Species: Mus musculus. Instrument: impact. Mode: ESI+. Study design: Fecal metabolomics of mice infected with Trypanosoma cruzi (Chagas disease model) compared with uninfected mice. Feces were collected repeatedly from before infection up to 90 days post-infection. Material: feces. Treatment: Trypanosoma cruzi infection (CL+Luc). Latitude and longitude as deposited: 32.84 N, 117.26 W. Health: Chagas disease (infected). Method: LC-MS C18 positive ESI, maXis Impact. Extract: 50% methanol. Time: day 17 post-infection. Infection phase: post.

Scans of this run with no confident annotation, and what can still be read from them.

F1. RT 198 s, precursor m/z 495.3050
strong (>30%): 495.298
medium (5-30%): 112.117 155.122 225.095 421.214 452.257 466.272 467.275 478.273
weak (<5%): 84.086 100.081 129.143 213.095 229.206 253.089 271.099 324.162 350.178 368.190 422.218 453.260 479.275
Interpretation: C28H39N4O4+; most likely C28H38N4O4 as [M+H]+. No structure assigned.
Peak assignments: 253.089 C16H13O3+; 324.162 C20H22NO3+ loss of C8H17N3O; 350.178 C22H24NO3+ loss of C6H15N3O; 368.190 C22H26NO4+ loss of C6H13N3; 421.214 C25H29N2O4+ loss of C3H10N2; 452.257 C26H34N3O4+ loss of C2H5N; 466.272 C27H36N3O4+ loss of CH3N; 478.273 C28H36N3O4+ loss of NH3; 495.298 C28H39N4O4+ precursor
Possible structures for C28H38N4O4 [M+H]+ (probability): O=C1CC2NCCCNCCCCN(CCCN1)C(=O)CCc1ccc(O)c(c1)Oc1ccc2cc1 (in silico), p=0.17; not listed, p=0.83

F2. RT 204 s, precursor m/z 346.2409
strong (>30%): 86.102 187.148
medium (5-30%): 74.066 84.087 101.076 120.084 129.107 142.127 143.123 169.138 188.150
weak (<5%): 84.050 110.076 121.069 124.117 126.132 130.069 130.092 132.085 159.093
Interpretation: Ion formula probably C21H32NO3+. This scan alone may not settle the call.
Peak assignments: 187.148 C14H19+ loss of C7H13NO3

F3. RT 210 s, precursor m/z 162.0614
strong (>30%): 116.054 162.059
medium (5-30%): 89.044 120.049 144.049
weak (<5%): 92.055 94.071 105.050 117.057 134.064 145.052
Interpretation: C6H12NO2S+; most likely C6H11NO2S as [M+H]+. No structure assigned.
Peak assignments: 89.044 C4H9S+ loss of C2H3NO2; 92.055 C3H10NS+ loss of C3H2O2; 116.054 C5H10NS+ loss of CH2O2; 120.049 C4H10NOS+ loss of C2H2O; 134.064 C5H12NOS+ loss of CO; 144.049 C6H10NOS+ loss of H2O; 162.059 C6H12NO2S+ precursor

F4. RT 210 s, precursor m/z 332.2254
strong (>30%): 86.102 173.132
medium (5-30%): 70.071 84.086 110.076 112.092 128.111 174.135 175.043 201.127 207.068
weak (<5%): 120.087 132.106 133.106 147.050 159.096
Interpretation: Ion formula probably C20H30NO3+. This spectrum alone may not be enough to confirm it.
Peak assignments: 173.132 C13H17+ loss of C7H13NO3; 201.127 C14H17O+ loss of C6H13NO2

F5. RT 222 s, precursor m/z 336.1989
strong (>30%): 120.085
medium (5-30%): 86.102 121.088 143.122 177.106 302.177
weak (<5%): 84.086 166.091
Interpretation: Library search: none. Tentative formulas, best first: C19H30NO2S+ (score 0.09, explains 42%).

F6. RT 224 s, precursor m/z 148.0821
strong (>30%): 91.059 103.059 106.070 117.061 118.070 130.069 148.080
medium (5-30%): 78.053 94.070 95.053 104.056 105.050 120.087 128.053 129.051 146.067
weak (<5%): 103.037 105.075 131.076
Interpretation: C6H14NOS+; most likely C6H13NOS as [M+H]+. No structure assigned.
Peak assignments: 91.059 C4H11S+ loss of C2H3NO; 103.059 C5H11S+ loss of CH3NO; 105.075 C5H13S+ loss of HNCO; 106.070 C4H12NS+ loss of C2H2O; 118.070 C5H12NS+ loss of CH2O; 130.069 C6H12NS+ loss of H2O; 148.080 C6H14NOS+ precursor

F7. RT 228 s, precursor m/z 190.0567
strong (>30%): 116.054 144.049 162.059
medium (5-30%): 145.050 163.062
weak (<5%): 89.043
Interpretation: C7H12NO3S+; most likely C7H11NO3S as [M+H]+. No structure assigned. Likely class: Carboxylic acids and derivatives.
Peak assignments: 116.054 C5H10NS+ loss of C2H2O3; 144.049 C6H10NOS+ loss of CH2O2; 162.059 C6H12NO2S+ loss of CO

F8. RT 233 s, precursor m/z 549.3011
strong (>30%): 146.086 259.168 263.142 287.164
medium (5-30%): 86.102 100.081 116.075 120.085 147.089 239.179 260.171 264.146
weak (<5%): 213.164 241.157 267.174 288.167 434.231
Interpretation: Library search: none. Tentative formulas, best first: C29H45N2O6S+ (score 0.09, explains 85%).

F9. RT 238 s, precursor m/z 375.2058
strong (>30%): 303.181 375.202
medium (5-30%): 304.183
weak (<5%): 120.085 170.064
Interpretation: Ion formula probably C19H27N4O4+. This scan alone may not settle the call.
Peak assignments: 303.181 C16H23N4O2+ loss of C3H4O2; 375.202 C19H27N4O4+ precursor
Possible structures for C19H26N4O4 [M+H]+ (probability): CCC(C)C(NC(=O)C(Cc1c[nH]c2ccccc12)NC(=O)CN)C(=O)O, p=0.09; CC(C)CC(NC(=O)C(Cc1c[nH]c2ccccc12)NC(=O)CN)C(=O)O, p=0.09; not listed, p=0.82

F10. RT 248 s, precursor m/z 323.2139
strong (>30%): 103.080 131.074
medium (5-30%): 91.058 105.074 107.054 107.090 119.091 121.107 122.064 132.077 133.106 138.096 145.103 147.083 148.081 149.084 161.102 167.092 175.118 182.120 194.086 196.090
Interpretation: Ion formula probably C21H27N2O+.
Peak assignments: 145.103 C11H13+ loss of C10H14N2O

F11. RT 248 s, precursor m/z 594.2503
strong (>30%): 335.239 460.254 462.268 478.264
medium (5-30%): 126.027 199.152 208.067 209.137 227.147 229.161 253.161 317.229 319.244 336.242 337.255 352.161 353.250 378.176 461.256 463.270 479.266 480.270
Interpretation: C26H44NO10S2+; most likely C26H43NO10S2 as [M+H]+. No structure assigned.
Peak assignments: 199.152 C12H23S+; 209.137 C13H21S+; 227.147 C13H23OS+; 229.161 C16H21O+; 319.244 C24H31+; 335.239 C24H31O+; 353.250 C24H33O2+
Possible structures for C26H43NO10S2 [M+H]+ (probability): CC(CCC(=O)NCCS(=O)(=O)O)C1CCC2C3C(=O)CC4CC(OS(=O)(=O)O)CCC4(C)C3CC(O)C12C (in silico), p=0.04; CC(CCC(=O)NCCS(=O)(=O)O)C1CCC2C3C(OS(=O)(=O)O)CC4CC(=O)CCC4(C)C3CC(O)C12C (in silico), p=0.03; CC(CCC(=O)NCCS(=O)(=O)O)C1CCC2C3C(O)CC4CC(=O)CCC4(C)C3CC(OS(=O)(=O)O)C12C (in silico), p=0.03; not listed, p=0.90

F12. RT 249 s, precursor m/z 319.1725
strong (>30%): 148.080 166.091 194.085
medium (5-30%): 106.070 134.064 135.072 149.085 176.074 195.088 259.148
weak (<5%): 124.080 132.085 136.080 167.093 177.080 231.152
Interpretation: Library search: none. Tentative formulas, best first: C14H27N2O4S+ (score 0.18, explains 82%).

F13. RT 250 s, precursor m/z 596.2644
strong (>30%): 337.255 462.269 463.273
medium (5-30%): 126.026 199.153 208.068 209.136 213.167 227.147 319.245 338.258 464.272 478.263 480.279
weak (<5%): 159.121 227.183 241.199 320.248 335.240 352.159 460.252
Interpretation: Tentatively 3-Sulfocholyltaurine, CC(CCC(=O)NCCS(=O)(=O)O)C1CCC2C3C(O)CC4CC(OS(=O)(=O)O)CCC4(C)C3CC(O)C12C or a related isomer (C26H45NO10S2, [M+H]+). Likely class: Steroids and steroid derivatives.
Peak assignments: 199.153 C12H23S+; 209.136 C13H21S+; 213.167 C13H25S+; 227.147 C13H23OS+
Possible structures for C26H45NO10S2 [M+H]+ (probability): 3-Sulfocholyltaurine, CC(CCC(=O)NCCS(=O)(=O)O)C1CCC2C3C(O)CC4CC(OS(=O)(=O)O)CCC4(C)C3CC(O)C12C, p=0.40; CC(CCC(=O)NCCS(=O)(=O)O)C1CCC2C3C(OS(=O)(=O)O)CC4CC(O)CCC4(C)C3CC(O)C12C, p=0.13; CC(CCC(=O)NCCS(=O)(=O)O)C1CCC2C3C(OS(=O)(=O)O)C(O)C4CC(O)CCC4(C)C3CCC12C, p=0.06; not listed, p=0.41

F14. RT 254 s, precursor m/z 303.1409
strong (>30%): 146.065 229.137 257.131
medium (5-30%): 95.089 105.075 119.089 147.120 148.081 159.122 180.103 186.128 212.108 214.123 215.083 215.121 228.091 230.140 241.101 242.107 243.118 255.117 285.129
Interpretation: Ion formula probably C13H23N2O4S+. This scan alone may not settle the call.
Peak assignments: 105.075 C5H13S+ loss of C8H10N2O4; 119.089 C6H15S+ loss of C7H8N2O4; 146.065 C6H12NOS+ loss of C7H11NO3; 147.120 C8H19S+ loss of C5H4N2O4; 148.081 C6H14NOS+ loss of C7H9NO3; 159.122 C9H19S+ loss of C4H4N2O4; 180.103 C10H14NO2+ loss of C3H9NO2S; 229.137 C11H21N2OS+ loss of C2H2O3; 241.101 C11H17N2O2S+ loss of C2H6O2; 243.118 C11H19N2O2S+ loss of C2H4O2; 255.117 C12H19N2O2S+ loss of CH4O2; 257.131 C12H21N2O2S+ loss of CH2O2; 285.129 C13H21N2O3S+ loss of H2O

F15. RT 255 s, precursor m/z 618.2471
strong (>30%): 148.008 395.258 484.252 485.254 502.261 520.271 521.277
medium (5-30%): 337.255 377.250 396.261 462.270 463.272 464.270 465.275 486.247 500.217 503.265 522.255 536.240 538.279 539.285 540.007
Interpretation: Ion formula probably C26H46NNaO10PS+.
Possible structures for C26H46NO10PS [M+Na]+ (probability): CC(CCC(=O)NCCS(=O)(=O)O)C1CCC2C3C(O)CC4CC(OP(=O)(O)O)CCC4(C)C3CC(O)C12C, p=0.15; not listed, p=0.85

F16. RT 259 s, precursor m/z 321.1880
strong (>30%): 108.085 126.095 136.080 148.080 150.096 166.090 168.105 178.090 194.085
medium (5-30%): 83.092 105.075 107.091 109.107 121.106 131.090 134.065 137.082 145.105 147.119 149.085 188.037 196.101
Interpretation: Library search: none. No confident formula.

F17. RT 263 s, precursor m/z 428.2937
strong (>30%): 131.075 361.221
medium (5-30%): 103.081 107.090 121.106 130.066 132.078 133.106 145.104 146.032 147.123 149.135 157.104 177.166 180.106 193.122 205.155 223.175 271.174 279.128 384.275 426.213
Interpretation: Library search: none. No confident formula.

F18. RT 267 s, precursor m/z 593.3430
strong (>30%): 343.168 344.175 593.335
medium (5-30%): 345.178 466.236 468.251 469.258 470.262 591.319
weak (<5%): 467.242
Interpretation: C33H45N4O6+; most likely C33H44N4O6 as [M+H]+. No structure assigned.
Peak assignments: 467.242 C28H35O6+ loss of C5H10N4; 468.251 C26H34N3O5+ loss of C7H11NO; 469.258 C28H37O6+ loss of C5H8N4; 593.335 C33H45N4O6+ precursor
Possible structures for C33H44N4O6 [M+H]+ (probability): CCC1=C(C)C(=O)NC1CC1=NC(=Cc2[nH]c(CC3NC(=O)C(CC)C3C)c(C)c2CCC(=O)O)C(CCC(=O)O)=C1C (in silico), p=0.12; CCC=C(C)C(Cc1[nH]c(C=C2N=C(CC3NC(=O)C(C)=C3CC)C(C)=C2CCC(=O)O)c(CCC(=O)O)c1C)NC=O, p=0.04; not listed, p=0.84

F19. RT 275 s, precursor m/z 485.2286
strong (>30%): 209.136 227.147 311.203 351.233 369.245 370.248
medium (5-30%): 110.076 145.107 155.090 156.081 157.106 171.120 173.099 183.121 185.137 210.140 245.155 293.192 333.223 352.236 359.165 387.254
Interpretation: Ion formula probably C24H38O8P+. Some main peaks are unassigned, so the spectrum may be mixed.

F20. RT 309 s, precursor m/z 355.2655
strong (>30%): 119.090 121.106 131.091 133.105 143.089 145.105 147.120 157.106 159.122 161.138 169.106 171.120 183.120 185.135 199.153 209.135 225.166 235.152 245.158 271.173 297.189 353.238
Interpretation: Ion formula C24H35O2+; adduct and structure open. Some main peaks are unassigned, so the spectrum may be mixed.

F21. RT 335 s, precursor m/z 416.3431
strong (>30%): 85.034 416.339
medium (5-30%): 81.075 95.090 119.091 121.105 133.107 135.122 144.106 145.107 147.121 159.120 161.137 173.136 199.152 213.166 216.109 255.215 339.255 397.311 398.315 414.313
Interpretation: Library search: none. No confident formula.

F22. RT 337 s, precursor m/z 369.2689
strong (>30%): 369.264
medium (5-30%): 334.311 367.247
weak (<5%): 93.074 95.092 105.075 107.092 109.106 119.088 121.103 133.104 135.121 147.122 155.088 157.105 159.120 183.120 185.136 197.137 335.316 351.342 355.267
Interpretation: Ion formula probably C21H37O5+. This scan alone may not settle the call.
